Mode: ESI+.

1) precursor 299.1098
mz=107.0854 | RelativeIntensity=17 | assignment=C8H11+ loss of C4H9NaO7
mz=119.0856 | RelativeIntensity=21 | assignment=C9H11+ loss of C3H9NaO7
mz=123.0803 | RelativeIntensity=20 | assignment=C8H11O+ loss of C4H9NaO6
mz=127.0368 | RelativeIntensity=34 | assignment=C4H8NaO3+ loss of C8H12O4
mz=133.1014 | RelativeIntensity=19 | assignment=C10H13+ loss of C2H7NaO7
mz=151.0756 | RelativeIntensity=26 | assignment=C9H11O2+ loss of C3H9NaO5
mz=161.0962 | RelativeIntensity=17 | assignment=C11H13O+ loss of CH7NaO6
mz=179.0704 | RelativeIntensity=24 | assignment=C10H11O3+ loss of C2H9NaO4
mz=193.0856 | RelativeIntensity=19 | assignment=C11H13O3+ loss of CH7NaO4
mz=195.0630 | RelativeIntensity=217 | assignment=C8H12NaO4+ loss of C4H8O3
mz=203.1065 | RelativeIntensity=17
mz=213.0736 | RelativeIntensity=346 | assignment=C8H14NaO5+ loss of C4H6O2
mz=221.1166 | RelativeIntensity=17
mz=235.1315 | RelativeIntensity=21
mz=239.0004 | RelativeIntensity=23
mz=263.1277 | RelativeIntensity=17
mz=281.0110 | RelativeIntensity=55
mz=299.1099 | RelativeIntensity=1000 | assignment=precursor
-> [M+Na]+ of C12H20O7; a weak lead is 3R-[3R-(3R-Hydroxybutyryloxy)-butyryloxy)buteric acid, CC(O)CC(=O)OC(C)CC(=O)OC(C)CC(=O)O or something close to it. RT = 5.0 min.
Structure candidates for C12H20O7 [M+Na]+, most likely first: 22% 3R-[3R-(3R-Hydroxybutyryloxy)-butyryloxy)buteric acid, CC(O)CC(=O)OC(C)CC(=O)OC(C)CC(=O)O | 78% other

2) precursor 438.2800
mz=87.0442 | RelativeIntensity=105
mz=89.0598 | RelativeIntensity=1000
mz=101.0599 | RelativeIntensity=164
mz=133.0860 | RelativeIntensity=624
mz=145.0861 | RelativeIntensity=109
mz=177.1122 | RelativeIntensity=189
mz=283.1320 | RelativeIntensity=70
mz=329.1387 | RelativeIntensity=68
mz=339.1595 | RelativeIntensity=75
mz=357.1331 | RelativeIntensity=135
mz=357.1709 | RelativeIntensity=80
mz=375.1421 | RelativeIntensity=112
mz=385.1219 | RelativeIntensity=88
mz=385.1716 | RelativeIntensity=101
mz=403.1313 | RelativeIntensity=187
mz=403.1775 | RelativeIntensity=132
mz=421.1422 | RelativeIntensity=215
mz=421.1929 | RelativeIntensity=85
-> Low-mass fragments fit 145.0861 C7H13O3+, 133.0860 C6H13O3+, 101.0599 C5H9O2+, 89.0598 C4H9O2+, 87.0442 C4H7O2+. No confident formula. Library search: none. RT = 5.0 min

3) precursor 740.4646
mz=87.0442 | RelativeIntensity=189 | assignment=C4H7O2+
mz=89.0598 | RelativeIntensity=1000 | assignment=C4H9O2+ (piece *CCOCCO)
mz=107.0705 | RelativeIntensity=21
mz=117.0911 | RelativeIntensity=25
mz=131.0704 | RelativeIntensity=54 | assignment=C6H11O3+
mz=133.0860 | RelativeIntensity=650 | assignment=C6H13O3+ (piece *CCOCCOCCO)
mz=175.0966 | RelativeIntensity=35
mz=177.1123 | RelativeIntensity=163 | assignment=C8H17O4+ (piece *CCOCCOCCOCCO)
mz=221.1385 | RelativeIntensity=29
mz=276.9838 | RelativeIntensity=57 | assignment=C8H5O11+
mz=447.3488 | RelativeIntensity=21
mz=723.4417 | RelativeIntensity=20
-> [M+NH4]+ of C32H66O17, probably HO-PEG16-OH, OCCOCCOCCOCCOCCOCCOCCOCCOCCOCCOCCOCCOCCOCCOCCOCCO. Class: Organooxygen compounds. RT = 5.0 min.
Structure candidates for C32H66O17 [M+NH4]+, most likely first: 83% HO-PEG16-OH, OCCOCCOCCOCCOCCOCCOCCOCCOCCOCCOCCOCCOCCOCCOCCOCCO | 17% other

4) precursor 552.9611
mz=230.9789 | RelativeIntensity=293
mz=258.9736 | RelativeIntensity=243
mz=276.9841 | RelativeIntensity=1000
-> Likely inorganic or metal-containing ion. RT = 5.0 min

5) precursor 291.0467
mz=84.0445 | RelativeIntensity=105 | assignment=C4H6NO+
mz=96.0444 | RelativeIntensity=44 | assignment=C5H6NO+ loss of C5H9NO3S2
mz=109.0523 | RelativeIntensity=82
mz=112.0393 | RelativeIntensity=218 | assignment=C5H6NO2+ loss of C5H9NO2S2
mz=122.0091 | RelativeIntensity=49 | assignment=C3H8NS2+ loss of C7H7NO4
mz=127.0390 | RelativeIntensity=43 | assignment=C6H7O3+ loss of C4H8N2OS2
mz=130.0499 | RelativeIntensity=771 | assignment=C5H8NO3+ loss of C5H7NOS2
mz=140.0165 | RelativeIntensity=306 | assignment=C6H6NOS+ loss of C4H9NO3S
mz=142.0326 | RelativeIntensity=76 | assignment=C6H8NOS+ loss of C4H7NO3S
mz=142.0498 | RelativeIntensity=118 | assignment=C6H8NO3+ loss of C4H7NOS2
mz=157.1014 | RelativeIntensity=44
mz=168.0115 | RelativeIntensity=105 | assignment=C7H6NO2S+ loss of C3H9NO2S
mz=188.0199 | RelativeIntensity=172 | assignment=C7H10NOS2+ loss of C3H5NO3
mz=197.0559 | RelativeIntensity=61 | assignment=C8H9N2O4+ loss of C2H6S2
mz=208.0099 | RelativeIntensity=68 | assignment=C6H10NO3S2+ loss of C4H5NO
mz=243.0435 | RelativeIntensity=1000 | assignment=C9H11N2O4S+ loss of CH4S
mz=246.0873 | RelativeIntensity=71
mz=273.1142 | RelativeIntensity=50
-> C10H15N2O4S2+; most likely C10H14N2O4S2 as [M+H]+. No structure assigned. Class: Carboxylic acids and derivatives. RT = 5.1 min

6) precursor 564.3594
mz=87.0442 | RelativeIntensity=1000 | assignment=C4H7O2+
mz=89.0598 | RelativeIntensity=357 | assignment=C4H9O2+ (piece *CCOCCO)
mz=95.0492 | RelativeIntensity=62 | assignment=C6H7O+
mz=113.0597 | RelativeIntensity=251 | assignment=C6H9O2+
mz=117.0911 | RelativeIntensity=41 | assignment=C6H13O2+
mz=131.0704 | RelativeIntensity=115 | assignment=C6H11O3+
mz=133.0860 | RelativeIntensity=212 | assignment=C6H13O3+ (piece *CCOCCOCCO)
mz=139.0751 | RelativeIntensity=22
mz=157.0859 | RelativeIntensity=52 | assignment=C8H13O3+
mz=175.0970 | RelativeIntensity=45 | assignment=C8H15O4+
mz=177.1122 | RelativeIntensity=58 | assignment=C8H17O4+ (piece *CCOCCOCCOCCO)
mz=201.1109 | RelativeIntensity=24
mz=219.1227 | RelativeIntensity=34
mz=447.3470 | RelativeIntensity=28
mz=483.2816 | RelativeIntensity=26
-> [M+NH4]+ of C24H50O13, probably dodecaethylene glycol, OCCOCCOCCOCCOCCOCCOCCOCCOCCOCCOCCOCCO. Class: Organooxygen compounds. RT = 5.1 min.
Structure candidates for C24H50O13 [M+NH4]+, most likely first: 86% dodecaethylene glycol, OCCOCCOCCOCCOCCOCCOCCOCCOCCOCCOCCOCCO | 14% other

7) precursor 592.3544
mz=87.0442 | RelativeIntensity=62 | assignment=C4H7O2+
mz=89.0598 | RelativeIntensity=402 | assignment=C4H9O2+ (piece *CCOCCO)
mz=117.0547 | RelativeIntensity=1000 | assignment=C5H9O3+
mz=133.0860 | RelativeIntensity=268 | assignment=C6H13O3+ (piece *CCOCCOCCO)
mz=161.0810 | RelativeIntensity=127 | assignment=C7H13O4+
mz=177.1126 | RelativeIntensity=83 | assignment=C8H17O4+ (piece *CCOCCOCCOCCO)
mz=447.3497 | RelativeIntensity=22
-> [M+NH4]+ of C25H50O14, probably COC(=O)COCCOCCOCCOCCOCCOCCOCCOCCOCCOCCOCCO. Class: Carboxylic acids and derivatives. RT = 5.1 min.
Structure candidates for C25H50O14 [M+NH4]+, most likely first: 74% COC(=O)COCCOCCOCCOCCOCCOCCOCCOCCOCCOCCOCCO | 26% other

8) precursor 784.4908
mz=86.0964 | RelativeIntensity=92
mz=87.0441 | RelativeIntensity=201 | assignment=C4H7O2+
mz=89.0598 | RelativeIntensity=1000 | assignment=C4H9O2+ (piece *CCOCCO)
mz=116.0455 | RelativeIntensity=23
mz=117.0913 | RelativeIntensity=25
mz=120.0808 | RelativeIntensity=37
mz=131.0703 | RelativeIntensity=41 | assignment=C6H11O3+
mz=133.0860 | RelativeIntensity=643 | assignment=C6H13O3+ (piece *CCOCCOCCO)
mz=157.0639 | RelativeIntensity=30
mz=175.0965 | RelativeIntensity=33
mz=177.0907 | RelativeIntensity=26
mz=177.1125 | RelativeIntensity=160 | assignment=C8H17O4+ (piece *CCOCCOCCOCCO)
mz=233.1913 | RelativeIntensity=25
mz=273.1117 | RelativeIntensity=26
mz=291.3314 | RelativeIntensity=26
mz=447.3470 | RelativeIntensity=46
-> [M+NH4]+ of C34H70O18, probably HO-PEG17-OH, OCCOCCOCCOCCOCCOCCOCCOCCOCCOCCOCCOCCOCCOCCOCCOCCOCCO. Class: Organooxygen compounds. RT = 5.1 min.
Structure candidates for C34H70O18 [M+NH4]+, most likely first: 87% HO-PEG17-OH, OCCOCCOCCOCCOCCOCCOCCOCCOCCOCCOCCOCCOCCOCCOCCOCCOCCO | 13% other

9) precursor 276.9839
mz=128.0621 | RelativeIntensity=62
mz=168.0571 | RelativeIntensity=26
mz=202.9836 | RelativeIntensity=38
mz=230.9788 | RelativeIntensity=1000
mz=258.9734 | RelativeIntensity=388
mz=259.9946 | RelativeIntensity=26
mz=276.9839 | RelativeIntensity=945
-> Likely inorganic or metal-containing ion. RT = 5.1 min

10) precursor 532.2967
mz=86.0965 | RelativeIntensity=20
mz=89.0598 | RelativeIntensity=68 | assignment=C4H9O2+
mz=99.0441 | RelativeIntensity=1000 | assignment=C5H7O2+
mz=117.0547 | RelativeIntensity=793 | assignment=C5H9O3+
mz=133.0858 | RelativeIntensity=44 | assignment=C6H13O3+
mz=143.0705 | RelativeIntensity=30
mz=161.0811 | RelativeIntensity=116 | assignment=C7H13O4+
mz=231.1221 | RelativeIntensity=25
mz=447.3468 | RelativeIntensity=22
mz=514.2650 | RelativeIntensity=21
mz=532.2903 | RelativeIntensity=27
-> [M+NH4]+ of C22H42O13; a weak lead is O=C(O)CCOCCOCCOCCOCCOCCOCCOCCOCCOCCC(=O)O or something close to it. Class: Carboxylic acids and derivatives. RT = 5.1 min.
Structure candidates for C22H42O13 [M+NH4]+, most likely first: 38% O=C(O)CCOCCOCCOCCOCCOCCOCCOCCOCCOCCC(=O)O | 5% O=C(CCOCCC(=O)OCCOCCOCCOCCO)OCCOCCOCCOCCO (in silico) | 57% other

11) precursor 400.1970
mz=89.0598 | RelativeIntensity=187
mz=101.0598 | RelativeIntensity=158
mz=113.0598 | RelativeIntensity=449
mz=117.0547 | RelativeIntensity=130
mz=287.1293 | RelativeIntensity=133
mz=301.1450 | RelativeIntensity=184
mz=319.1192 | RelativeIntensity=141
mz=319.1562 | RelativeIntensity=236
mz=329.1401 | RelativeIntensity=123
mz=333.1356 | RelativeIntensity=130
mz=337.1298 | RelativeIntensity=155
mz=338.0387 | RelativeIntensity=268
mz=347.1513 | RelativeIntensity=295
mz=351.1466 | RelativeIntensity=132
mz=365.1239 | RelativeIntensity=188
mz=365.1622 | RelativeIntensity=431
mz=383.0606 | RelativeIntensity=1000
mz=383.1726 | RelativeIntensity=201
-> The ion is C19H30NO8+. A better scan would help confirm this. RT = 5.2 min

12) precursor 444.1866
mz=89.0598 | RelativeIntensity=452 | assignment=C4H9O2+
mz=117.0546 | RelativeIntensity=415 | assignment=C5H9O3+
mz=285.1121 | RelativeIntensity=356 | assignment=C17H17O4+ loss of C3H13NO6
mz=303.1225 | RelativeIntensity=432 | assignment=C17H19O5+ loss of C3H11NO5
mz=317.1385 | RelativeIntensity=422 | assignment=C18H21O5+ loss of C2H9NO5
mz=331.1175 | RelativeIntensity=406 | assignment=C18H19O6+ loss of C2H11NO4
mz=335.1497 | RelativeIntensity=300 | assignment=C18H23O6+ loss of C2H7NO4
mz=345.1331 | RelativeIntensity=595 | assignment=C19H21O6+ loss of CH9NO4
mz=345.1704 | RelativeIntensity=302
mz=349.1282 | RelativeIntensity=518 | assignment=C18H21O7+ loss of C2H9NO3
mz=363.1436 | RelativeIntensity=806 | assignment=C19H23O7+ loss of CH7NO3
mz=377.1226 | RelativeIntensity=365 | assignment=C19H21O8+ loss of CH9NO2
mz=381.1550 | RelativeIntensity=547 | assignment=C19H25O8+ loss of CH5NO2
mz=391.1321 | RelativeIntensity=640
mz=391.1844 | RelativeIntensity=427 | assignment=C17H29NO9+•
mz=395.1330 | RelativeIntensity=379 | assignment=C19H23O9+ loss of CH7NO
mz=409.1463 | RelativeIntensity=1000
mz=427.1578 | RelativeIntensity=384
-> The ion is C20H30NO10+. RT = 5.2 min

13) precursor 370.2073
mz=87.0442 | RelativeIntensity=237 | assignment=C4H7O2+
mz=99.0441 | RelativeIntensity=1000 | assignment=C5H7O2+
mz=117.0547 | RelativeIntensity=697 | assignment=C5H9O3+
mz=131.0704 | RelativeIntensity=140 | assignment=C6H11O3+
mz=161.0811 | RelativeIntensity=54 | assignment=C7H13O4+
mz=175.0965 | RelativeIntensity=24
mz=289.1427 | RelativeIntensity=25
mz=317.1377 | RelativeIntensity=30
mz=335.1111 | RelativeIntensity=20
mz=335.1481 | RelativeIntensity=49
mz=339.1654 | RelativeIntensity=26
mz=353.1593 | RelativeIntensity=27
-> [M+NH4]+ of C15H28O9; a weak lead is COC(=O)CCOCCOCCOCCOCCOCCC(=O)O or something close to it. Class: Carboxylic acids and derivatives. RT = 5.2 min.
Structure candidates for C15H28O9 [M+NH4]+, most likely first: 36% COC(=O)CCOCCOCCOCCOCCOCCC(=O)O | 16% COC(=O)CCOCCOCCOCCOCCOCC(=O)OC | 48% other

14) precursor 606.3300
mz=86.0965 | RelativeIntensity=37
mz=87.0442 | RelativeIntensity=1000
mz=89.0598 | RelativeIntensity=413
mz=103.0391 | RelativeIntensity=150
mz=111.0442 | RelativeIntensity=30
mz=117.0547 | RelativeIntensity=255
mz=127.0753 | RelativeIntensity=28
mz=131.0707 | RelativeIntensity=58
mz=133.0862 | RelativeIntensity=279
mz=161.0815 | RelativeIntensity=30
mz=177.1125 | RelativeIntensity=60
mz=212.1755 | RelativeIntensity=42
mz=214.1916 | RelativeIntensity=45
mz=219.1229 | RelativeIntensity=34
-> Low-mass fragments fit 133.0862 C6H13O3+, 131.0707 C6H11O3+, 117.0547 C5H9O3+, 103.0391 C4H7O3+, 89.0598 C4H9O2+, 87.0442 C4H7O2+. No confident formula. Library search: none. RT = 5.2 min

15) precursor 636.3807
mz=87.0442 | RelativeIntensity=62 | assignment=C4H7O2+
mz=89.0598 | RelativeIntensity=407 | assignment=C4H9O2+ (piece *CCOCCO)
mz=117.0547 | RelativeIntensity=1000 | assignment=C5H9O3+
mz=133.0860 | RelativeIntensity=279 | assignment=C6H13O3+ (piece *CCOCCOCCO)
mz=161.0809 | RelativeIntensity=104 | assignment=C7H13O4+
mz=177.1124 | RelativeIntensity=66 | assignment=C8H17O4+ (piece *CCOCCOCCOCCO)
-> [M+NH4]+ of C27H54O15, probably COC(=O)COCCOCCOCCOCCOCCOCCOCCOCCOCCOCCOCCOCCO. Class: Carboxylic acids and derivatives. RT = 5.3 min.
Structure candidates for C27H54O15 [M+NH4]+, most likely first: 74% COC(=O)COCCOCCOCCOCCOCCOCCOCCOCCOCCOCCOCCOCCO | 6% O=C(O)CCOCCOCCOCCOCCOCCOCCOCCOCCOCCOCCOCCOCCO | 20% other

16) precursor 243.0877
mz=81.0701 | RelativeIntensity=18
mz=95.0856 | RelativeIntensity=18
mz=97.0647 | RelativeIntensity=20
mz=105.0698 | RelativeIntensity=18 | assignment=C8H9+ loss of C4H2N4O2
mz=107.0855 | RelativeIntensity=22
mz=109.0649 | RelativeIntensity=19
mz=119.0855 | RelativeIntensity=25 | assignment=C9H11+ loss of C3N4O2
mz=121.1013 | RelativeIntensity=19
mz=123.0806 | RelativeIntensity=25
mz=151.0754 | RelativeIntensity=20
mz=165.0912 | RelativeIntensity=29
mz=172.0871 | RelativeIntensity=156 | assignment=C10H10N3+ loss of C2HNO2
mz=183.1015 | RelativeIntensity=34
mz=198.0660 | RelativeIntensity=23 | assignment=C11H8N3O+ loss of CH3NO
mz=200.0817 | RelativeIntensity=26 | assignment=C11H10N3O+ loss of HNCO
mz=216.0770 | RelativeIntensity=159 | assignment=C11H10N3O2+ loss of HCN
mz=225.1479 | RelativeIntensity=22
mz=243.0877 | RelativeIntensity=1000 | assignment=precursor
-> [M+H]+ of C12H10N4O2; probably lumichrome, Cc1cc2nc3[nH]c(=O)[nH]c(=O)c3nc2cc1C or a near isomer. RT = 5.3 min

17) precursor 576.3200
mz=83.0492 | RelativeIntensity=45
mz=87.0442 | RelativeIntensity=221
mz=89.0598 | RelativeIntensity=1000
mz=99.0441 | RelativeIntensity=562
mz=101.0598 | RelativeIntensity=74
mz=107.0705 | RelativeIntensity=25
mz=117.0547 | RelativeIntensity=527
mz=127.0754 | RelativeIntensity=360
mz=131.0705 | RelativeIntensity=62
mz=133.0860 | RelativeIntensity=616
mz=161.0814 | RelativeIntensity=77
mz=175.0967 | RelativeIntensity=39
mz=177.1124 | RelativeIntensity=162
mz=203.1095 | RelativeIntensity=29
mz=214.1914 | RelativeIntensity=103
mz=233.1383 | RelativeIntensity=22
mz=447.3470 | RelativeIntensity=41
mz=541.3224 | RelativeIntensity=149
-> Low-mass fragments fit 161.0814 C7H13O4+, 133.0860 C6H13O3+, 131.0705 C6H11O3+, 127.0754 C7H11O2+, 117.0547 C5H9O3+, 101.0598 C5H9O2+, 99.0441 C5H7O2+, 89.0598 C4H9O2+, 87.0442 C4H7O2+. No confident formula. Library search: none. RT = 5.3 min

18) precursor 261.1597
mz=81.0701 | RelativeIntensity=68 | assignment=C6H9+ loss of C9H12N2O2
mz=101.0599 | RelativeIntensity=146 | assignment=C5H9O2+ loss of C10H12N2
mz=102.0632 | RelativeIntensity=84
mz=113.0596 | RelativeIntensity=104 | assignment=C6H9O2+ loss of C9H12N2
mz=130.0865 | RelativeIntensity=126 | assignment=C6H12NO2+ loss of C9H9N
mz=131.0905 | RelativeIntensity=147
mz=140.0707 | RelativeIntensity=86 | assignment=C7H10NO2+ loss of C8H11N
mz=141.0745 | RelativeIntensity=123
mz=147.1164 | RelativeIntensity=66 | assignment=C11H15+ loss of C4H6N2O2
mz=159.0809 | RelativeIntensity=73 | assignment=C11H11O+ loss of C4H10N2O
mz=159.1172 | RelativeIntensity=83 | assignment=C12H15+ loss of C3H6N2O2
mz=173.0986 | RelativeIntensity=154
mz=187.1144 | RelativeIntensity=127
mz=201.0903 | RelativeIntensity=89 | assignment=C13H13O2+ loss of C2H8N2
mz=205.1267 | RelativeIntensity=170
mz=215.1054 | RelativeIntensity=122
mz=229.1264 | RelativeIntensity=177
mz=261.1602 | RelativeIntensity=1000 | assignment=precursor
-> The ion is C15H21N2O2+. This ion alone may not settle the call. RT = 5.3 min

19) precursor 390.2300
mz=81.0701 | RelativeIntensity=42 | assignment=C6H9+
mz=83.0857 | RelativeIntensity=37
mz=85.0286 | RelativeIntensity=1000 | assignment=C4H5O2+
mz=86.0965 | RelativeIntensity=44 | assignment=C5H12N+
mz=95.0856 | RelativeIntensity=99 | assignment=C7H11+
mz=109.1013 | RelativeIntensity=36
mz=144.1021 | RelativeIntensity=62 | assignment=C7H14NO2+
mz=145.0496 | RelativeIntensity=280 | assignment=C6H9O4+
mz=151.1482 | RelativeIntensity=67 | assignment=C11H19+
mz=169.1589 | RelativeIntensity=41 | assignment=C11H21O+
mz=204.1231 | RelativeIntensity=34
mz=249.1117 | RelativeIntensity=23
mz=295.1179 | RelativeIntensity=22
mz=309.1340 | RelativeIntensity=24
mz=323.1134 | RelativeIntensity=22
mz=337.1284 | RelativeIntensity=24
mz=355.1402 | RelativeIntensity=36
mz=390.2284 | RelativeIntensity=179 | assignment=precursor
-> Tentative composition C22H32NO5+. RT = 5.3 min

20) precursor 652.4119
mz=84.0809 | RelativeIntensity=52
mz=86.0966 | RelativeIntensity=169
mz=87.0441 | RelativeIntensity=1000 | assignment=C4H7O2+
mz=89.0598 | RelativeIntensity=534 | assignment=C4H9O2+
mz=95.0492 | RelativeIntensity=181 | assignment=C6H7O+
mz=113.0598 | RelativeIntensity=278 | assignment=C6H9O2+
mz=120.0810 | RelativeIntensity=57
mz=121.0649 | RelativeIntensity=73 | assignment=C8H9O+
mz=125.0588 | RelativeIntensity=52 | assignment=C7H9O2+
mz=125.0963 | RelativeIntensity=62 | assignment=C8H13O+
mz=131.0705 | RelativeIntensity=80 | assignment=C6H11O3+
mz=133.0863 | RelativeIntensity=370 | assignment=C6H13O3+
mz=147.1163 | RelativeIntensity=59 | assignment=C11H15+
mz=177.1129 | RelativeIntensity=52 | assignment=C8H17O4+
mz=212.1761 | RelativeIntensity=54
mz=315.1334 | RelativeIntensity=69
mz=447.3466 | RelativeIntensity=96
mz=466.9893 | RelativeIntensity=50
-> [M+NH4]+ of C28H58O15; best candidate, uncertain: HO-PEG14-OH, OCCOCCOCCOCCOCCOCCOCCOCCOCCOCCOCCOCCOCCOCCO. Class: Organooxygen compounds. RT = 5.4 min.
Structure candidates for C28H58O15 [M+NH4]+, most likely first: 65% HO-PEG14-OH, OCCOCCOCCOCCOCCOCCOCCOCCOCCOCCOCCOCCOCCOCCO | 35% other

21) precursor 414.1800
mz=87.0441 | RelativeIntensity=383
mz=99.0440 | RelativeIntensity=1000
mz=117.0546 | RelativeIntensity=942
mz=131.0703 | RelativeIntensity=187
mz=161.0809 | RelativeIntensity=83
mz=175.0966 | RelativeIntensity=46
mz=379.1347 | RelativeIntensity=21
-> Likely metal adduct ion. A better scan would help confirm this. RT = 5.4 min

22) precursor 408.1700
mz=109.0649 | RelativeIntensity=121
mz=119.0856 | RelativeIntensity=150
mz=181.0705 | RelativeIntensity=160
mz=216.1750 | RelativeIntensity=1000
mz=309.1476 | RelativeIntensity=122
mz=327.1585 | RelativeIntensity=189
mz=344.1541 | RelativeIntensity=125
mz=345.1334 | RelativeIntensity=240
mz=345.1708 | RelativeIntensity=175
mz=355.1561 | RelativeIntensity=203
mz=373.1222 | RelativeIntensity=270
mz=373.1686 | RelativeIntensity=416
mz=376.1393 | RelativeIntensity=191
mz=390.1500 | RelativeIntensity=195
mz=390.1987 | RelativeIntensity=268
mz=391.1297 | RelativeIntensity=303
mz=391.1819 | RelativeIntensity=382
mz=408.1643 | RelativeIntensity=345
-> Losses from the precursor: CH2O2 + H2O to 344.1541. Low-mass fragments fit 119.0856 C9H11+, 109.0649 C7H9O+. No confident formula. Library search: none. RT = 5.4 min

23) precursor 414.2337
mz=87.0442 | RelativeIntensity=151 | assignment=C4H7O2+
mz=89.0598 | RelativeIntensity=622 | assignment=C4H9O2+
mz=99.0441 | RelativeIntensity=328 | assignment=C5H7O2+
mz=101.0598 | RelativeIntensity=174 | assignment=C5H9O2+
mz=115.0755 | RelativeIntensity=1000 | assignment=C6H11O2+
mz=117.0547 | RelativeIntensity=840 | assignment=C5H9O3+
mz=133.0860 | RelativeIntensity=346 | assignment=C6H13O3+
mz=177.1125 | RelativeIntensity=194 | assignment=C8H17O4+
mz=315.1593 | RelativeIntensity=141
mz=319.1176 | RelativeIntensity=132
mz=333.1331 | RelativeIntensity=176
mz=333.1700 | RelativeIntensity=133
mz=351.1440 | RelativeIntensity=147
mz=361.1275 | RelativeIntensity=153
mz=361.1655 | RelativeIntensity=186
mz=379.1382 | RelativeIntensity=271
mz=379.1765 | RelativeIntensity=200
mz=397.1447 | RelativeIntensity=166
-> C17H36NO10+; most likely C17H32O10 as [M+NH4]+. No structure assigned. A better scan would help confirm this. RT = 5.5 min

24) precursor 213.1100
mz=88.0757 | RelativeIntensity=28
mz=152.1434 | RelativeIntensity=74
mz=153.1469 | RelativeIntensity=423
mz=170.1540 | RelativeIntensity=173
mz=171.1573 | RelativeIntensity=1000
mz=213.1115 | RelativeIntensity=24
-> No confident formula. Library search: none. RT = 5.5 min

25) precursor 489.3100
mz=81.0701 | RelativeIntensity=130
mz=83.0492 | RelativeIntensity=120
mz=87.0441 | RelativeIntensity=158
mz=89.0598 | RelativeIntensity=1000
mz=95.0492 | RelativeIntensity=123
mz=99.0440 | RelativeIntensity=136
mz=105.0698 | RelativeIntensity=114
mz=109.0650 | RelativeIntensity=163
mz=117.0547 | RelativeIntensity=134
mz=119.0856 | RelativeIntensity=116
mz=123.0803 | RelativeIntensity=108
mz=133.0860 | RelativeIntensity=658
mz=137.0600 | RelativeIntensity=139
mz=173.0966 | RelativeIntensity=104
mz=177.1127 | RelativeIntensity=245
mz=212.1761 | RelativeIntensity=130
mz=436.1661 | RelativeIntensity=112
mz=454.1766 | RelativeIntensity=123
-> Tentative composition C21H46NO11+. What was isolated is the M+1 isotope of that ion. RT = 5.5 min

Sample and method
Source given for the study: environmental samples
Mass spectrometer: Q Exactive
Material: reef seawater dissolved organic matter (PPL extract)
Setting: coral reef, Moorea
Extract: solid-phase extraction (PPL)
Data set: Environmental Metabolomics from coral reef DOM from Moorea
